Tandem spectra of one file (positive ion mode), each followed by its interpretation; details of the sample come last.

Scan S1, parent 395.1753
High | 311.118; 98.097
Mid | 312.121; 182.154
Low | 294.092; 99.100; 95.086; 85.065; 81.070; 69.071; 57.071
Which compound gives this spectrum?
Fragments with one fitting formula: 98.097 C6H12N+. No formula scored well. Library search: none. Elutes at 328 s.

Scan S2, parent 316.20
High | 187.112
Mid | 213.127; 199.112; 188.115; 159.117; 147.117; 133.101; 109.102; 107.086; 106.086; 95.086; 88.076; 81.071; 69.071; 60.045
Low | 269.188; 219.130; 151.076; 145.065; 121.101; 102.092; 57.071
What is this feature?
Fragments with one fitting formula: 159.117 C12H15+, 147.117 C11H15+, 133.101 C10H13+, 107.086 C8H11+, 106.086 C4H12NO2+, 95.086 C7H11+. No formula scored well. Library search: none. Elutes at 328 s.

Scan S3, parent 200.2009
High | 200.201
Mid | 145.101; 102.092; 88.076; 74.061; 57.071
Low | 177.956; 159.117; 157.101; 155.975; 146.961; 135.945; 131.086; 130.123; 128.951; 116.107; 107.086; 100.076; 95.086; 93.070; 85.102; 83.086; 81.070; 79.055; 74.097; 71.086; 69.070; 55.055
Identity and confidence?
Fragments with one fitting formula: 130.123 C7H16NO+, 116.107 C6H14NO+, 102.092 C5H12NO+, 100.076 C5H10NO+, 88.076 C4H10NO+, 85.102 C6H13+, 83.086 C6H11+, 74.097 C4H12N+, 74.061 C3H8NO+, 71.086 C5H11+. No formula scored well. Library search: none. Elutes at 323 s.

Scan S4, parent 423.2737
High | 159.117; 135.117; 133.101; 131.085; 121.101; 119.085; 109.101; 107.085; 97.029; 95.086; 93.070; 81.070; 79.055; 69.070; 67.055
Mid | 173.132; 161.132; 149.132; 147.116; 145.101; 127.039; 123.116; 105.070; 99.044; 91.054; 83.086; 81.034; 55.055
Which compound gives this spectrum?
Fragments with one fitting formula: 159.117 C12H15+, 135.117 C10H15+, 133.101 C10H13+, 127.039 C6H7O3+, 119.085 C9H11+, 109.101 C8H13+, 107.085 C8H11+, 105.070 C8H9+, 99.044 C5H7O2+, 97.029 C5H5O2+, 95.086 C7H11+, 93.070 C7H9+, 91.054 C7H7+, 83.086 C6H11+, 81.070 C6H9+, 81.034 C5H5O+, 79.055 C6H7+, 69.070 C5H9+, 67.055 C5H7+, 55.055 C4H7+. Possible markers: 91.054 (benzyl or tropylium). No formula scored well. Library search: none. Elutes at 330 s.

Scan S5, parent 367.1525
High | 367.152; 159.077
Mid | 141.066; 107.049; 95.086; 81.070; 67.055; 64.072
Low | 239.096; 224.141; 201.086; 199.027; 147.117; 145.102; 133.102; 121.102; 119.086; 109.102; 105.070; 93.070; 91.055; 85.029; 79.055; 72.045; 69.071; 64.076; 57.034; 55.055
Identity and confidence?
Fragments with one fitting formula: 159.077 C6H11N2O3+, 147.117 C11H15+, 141.066 C6H9N2O2+, 133.102 C10H13+, 119.086 C9H11+, 109.102 C8H13+, 107.049 C7H7O+, 105.070 C8H9+, 93.070 C7H9+, 85.029 C4H5O2+, 81.070 C6H9+. No formula scored well. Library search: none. Elutes at 328 s.

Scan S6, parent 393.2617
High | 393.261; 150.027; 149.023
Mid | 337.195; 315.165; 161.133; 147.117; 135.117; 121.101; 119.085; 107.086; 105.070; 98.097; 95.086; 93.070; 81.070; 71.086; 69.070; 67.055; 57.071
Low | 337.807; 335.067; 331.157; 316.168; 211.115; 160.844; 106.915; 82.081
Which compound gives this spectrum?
Fragments with one fitting formula: 147.117 C11H15+, 135.117 C10H15+, 107.086 C8H11+, 105.070 C8H9+, 98.097 C6H12N+, 95.086 C7H11+, 93.070 C7H9+, 81.070 C6H9+. No formula scored well. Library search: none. Elutes at 322 s.

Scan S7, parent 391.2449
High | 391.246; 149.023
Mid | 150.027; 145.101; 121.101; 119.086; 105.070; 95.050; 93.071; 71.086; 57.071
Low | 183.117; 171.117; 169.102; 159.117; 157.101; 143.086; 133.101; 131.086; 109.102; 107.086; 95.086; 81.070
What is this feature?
Fragments with one fitting formula: 145.101 C11H13+, 119.086 C9H11+, 105.070 C8H9+. No formula scored well. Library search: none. Elutes at 327 s.

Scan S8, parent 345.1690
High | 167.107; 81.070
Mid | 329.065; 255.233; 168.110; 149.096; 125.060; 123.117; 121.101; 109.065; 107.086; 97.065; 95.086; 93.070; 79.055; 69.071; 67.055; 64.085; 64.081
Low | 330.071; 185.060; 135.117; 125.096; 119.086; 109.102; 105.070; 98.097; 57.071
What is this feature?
Fragments with one fitting formula: 167.107 C10H15O2+, 149.096 C10H13O+, 125.060 C7H9O2+, 123.117 C9H15+, 109.065 C7H9O+, 107.086 C8H11+, 97.065 C6H9O+, 95.086 C7H11+, 93.070 C7H9+, 79.055 C6H7+. No formula scored well. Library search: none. Elutes at 327 s.

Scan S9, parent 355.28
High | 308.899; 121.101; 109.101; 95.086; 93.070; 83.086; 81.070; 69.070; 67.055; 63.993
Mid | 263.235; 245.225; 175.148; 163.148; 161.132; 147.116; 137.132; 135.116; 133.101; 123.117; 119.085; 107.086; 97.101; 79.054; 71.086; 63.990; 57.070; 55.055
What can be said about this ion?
Fragments with one fitting formula: 123.117 C9H15+, 119.085 C9H11+, 109.101 C8H13+, 107.086 C8H11+, 97.101 C7H13+, 95.086 C7H11+, 93.070 C7H9+, 83.086 C6H11+, 81.070 C6H9+, 79.054 C6H7+, 71.086 C5H11+, 69.070 C5H9+, 67.055 C5H7+, 57.070 C4H9+, 55.055 C4H7+. No formula scored well. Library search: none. Elutes at 330 s.

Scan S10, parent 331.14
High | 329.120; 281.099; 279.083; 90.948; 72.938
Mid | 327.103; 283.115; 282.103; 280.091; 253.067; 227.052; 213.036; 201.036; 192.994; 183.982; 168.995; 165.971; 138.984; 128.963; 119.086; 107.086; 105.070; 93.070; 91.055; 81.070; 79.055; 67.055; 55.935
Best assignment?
Fragments with one fitting formula: 119.086 C9H11+, 107.086 C8H11+, 105.070 C8H9+, 93.070 C7H9+, 91.055 C7H7+, 81.070 C6H9+, 79.055 C6H7+, 67.055 C5H7+. Possible markers: 91.055 (benzyl or tropylium). No formula scored well. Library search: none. Elutes at 322 s.

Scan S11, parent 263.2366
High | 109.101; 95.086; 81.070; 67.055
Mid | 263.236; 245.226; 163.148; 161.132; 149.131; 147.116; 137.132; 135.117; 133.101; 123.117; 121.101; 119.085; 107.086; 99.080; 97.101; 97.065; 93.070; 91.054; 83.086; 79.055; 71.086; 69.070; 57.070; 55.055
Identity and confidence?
Fragments with one fitting formula: 135.117 C10H15+, 123.117 C9H15+, 119.085 C9H11+, 109.101 C8H13+, 107.086 C8H11+, 99.080 C6H11O+, 97.101 C7H13+, 97.065 C6H9O+, 95.086 C7H11+, 93.070 C7H9+, 91.054 C7H7+, 83.086 C6H11+, 81.070 C6H9+, 79.055 C6H7+, 71.086 C5H11+, 69.070 C5H9+, 67.055 C5H7+, 55.055 C4H7+. No formula scored well. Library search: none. Elutes at 330 s.

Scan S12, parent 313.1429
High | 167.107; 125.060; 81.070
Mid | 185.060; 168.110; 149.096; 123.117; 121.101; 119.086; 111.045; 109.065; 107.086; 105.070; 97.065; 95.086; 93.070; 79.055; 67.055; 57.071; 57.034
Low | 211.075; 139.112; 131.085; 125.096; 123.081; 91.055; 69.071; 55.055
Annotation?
Fragments with one fitting formula: 167.107 C10H15O2+, 149.096 C10H13O+, 125.060 C7H9O2+, 123.117 C9H15+, 119.086 C9H11+, 111.045 C6H7O2+, 109.065 C7H9O+, 107.086 C8H11+, 105.070 C8H9+, 97.065 C6H9O+, 95.086 C7H11+, 93.070 C7H9+. No formula scored well. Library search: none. Elutes at 327 s.

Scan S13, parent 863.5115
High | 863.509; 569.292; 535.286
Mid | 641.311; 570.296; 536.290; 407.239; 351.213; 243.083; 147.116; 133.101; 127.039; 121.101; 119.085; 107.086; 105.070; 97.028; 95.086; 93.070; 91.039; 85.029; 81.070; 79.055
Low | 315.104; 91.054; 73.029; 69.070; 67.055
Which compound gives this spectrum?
Fragments with one fitting formula: 133.101 C10H13+, 127.039 C6H7O3+, 119.085 C9H11+, 107.086 C8H11+, 105.070 C8H9+, 97.028 C5H5O2+, 95.086 C7H11+, 93.070 C7H9+, 91.039 C3H7O3+, 85.029 C4H5O2+, 81.070 C6H9+, 79.055 C6H7+. No formula scored well. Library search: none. Elutes at 326 s.

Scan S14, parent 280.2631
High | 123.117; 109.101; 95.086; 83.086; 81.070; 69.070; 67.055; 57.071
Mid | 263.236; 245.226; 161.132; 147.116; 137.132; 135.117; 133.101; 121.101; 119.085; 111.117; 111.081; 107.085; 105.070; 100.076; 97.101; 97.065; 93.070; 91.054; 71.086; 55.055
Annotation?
Fragments with one fitting formula: 137.132 C10H17+, 135.117 C10H15+, 123.117 C9H15+, 111.117 C8H15+, 111.081 C7H11O+, 109.101 C8H13+, 107.085 C8H11+, 100.076 C5H10NO+, 97.101 C7H13+, 97.065 C6H9O+, 95.086 C7H11+, 93.070 C7H9+, 83.086 C6H11+, 81.070 C6H9+, 71.086 C5H11+, 69.070 C5H9+, 67.055 C5H7+, 55.055 C4H7+. No formula scored well. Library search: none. Elutes at 330 s.

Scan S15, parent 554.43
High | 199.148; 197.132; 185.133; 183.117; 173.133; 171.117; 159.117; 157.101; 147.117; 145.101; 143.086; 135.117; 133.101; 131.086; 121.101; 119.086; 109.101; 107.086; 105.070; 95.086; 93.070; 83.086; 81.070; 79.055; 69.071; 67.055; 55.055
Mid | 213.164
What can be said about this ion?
Fragments with one fitting formula: 173.133 C13H17+, 171.117 C13H15+, 159.117 C12H15+, 157.101 C12H13+, 147.117 C11H15+, 145.101 C11H13+, 143.086 C11H11+, 135.117 C10H15+, 133.101 C10H13+, 131.086 C10H11+, 119.086 C9H11+, 109.101 C8H13+, 107.086 C8H11+, 105.070 C8H9+, 95.086 C7H11+, 93.070 C7H9+, 83.086 C6H11+, 81.070 C6H9+, 79.055 C6H7+. No formula scored well. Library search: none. Elutes at 321 s.

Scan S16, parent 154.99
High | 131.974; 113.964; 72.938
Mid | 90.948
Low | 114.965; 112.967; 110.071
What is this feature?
Likely inorganic or metal-containing ion. Estimated probability 0.80. Elutes at 331 s.

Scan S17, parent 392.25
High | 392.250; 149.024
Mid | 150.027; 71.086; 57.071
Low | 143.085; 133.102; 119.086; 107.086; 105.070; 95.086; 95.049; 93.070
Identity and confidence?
Tentative composition C21H36NaO5+. The selected precursor is its M+1 isotope peak. Estimated probability 0.63. Elutes at 328 s.

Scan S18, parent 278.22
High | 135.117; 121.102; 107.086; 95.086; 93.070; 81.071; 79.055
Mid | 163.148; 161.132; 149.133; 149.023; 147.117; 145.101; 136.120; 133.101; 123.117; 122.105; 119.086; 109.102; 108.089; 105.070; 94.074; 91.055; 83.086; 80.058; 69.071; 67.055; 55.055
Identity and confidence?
Tentative composition C18H29O2+. The selected precursor is its M+1 isotope peak. Estimated probability 0.70. Elutes at 328 s.

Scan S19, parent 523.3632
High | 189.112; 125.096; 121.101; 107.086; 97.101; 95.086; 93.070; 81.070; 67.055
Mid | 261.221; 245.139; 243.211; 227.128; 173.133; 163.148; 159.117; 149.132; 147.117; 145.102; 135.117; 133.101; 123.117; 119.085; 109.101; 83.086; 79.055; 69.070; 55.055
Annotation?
Fragments with one fitting formula: 173.133 C13H17+, 163.148 C12H19+, 159.117 C12H15+, 149.132 C11H17+, 147.117 C11H15+, 145.102 C11H13+, 135.117 C10H15+, 133.101 C10H13+, 125.096 C8H13O+, 123.117 C9H15+, 119.085 C9H11+, 109.101 C8H13+, 107.086 C8H11+, 97.101 C7H13+, 95.086 C7H11+, 93.070 C7H9+, 83.086 C6H11+, 81.070 C6H9+, 79.055 C6H7+, 69.070 C5H9+, 67.055 C5H7+. No formula scored well. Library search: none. Elutes at 320 s.

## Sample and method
Source: Euphorbiaceae
Mass spectrometer: Q-Exactive Plus
Preparation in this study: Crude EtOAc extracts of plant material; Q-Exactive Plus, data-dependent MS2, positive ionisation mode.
Sample metadata: setting: New Caledonia; method: Q-Exactive Plus, ddMS2, positive mode; extract: ethyl acetate; material: plant crude extract
Dataset: New Caledonian Euphorbiaceae part1
Accession: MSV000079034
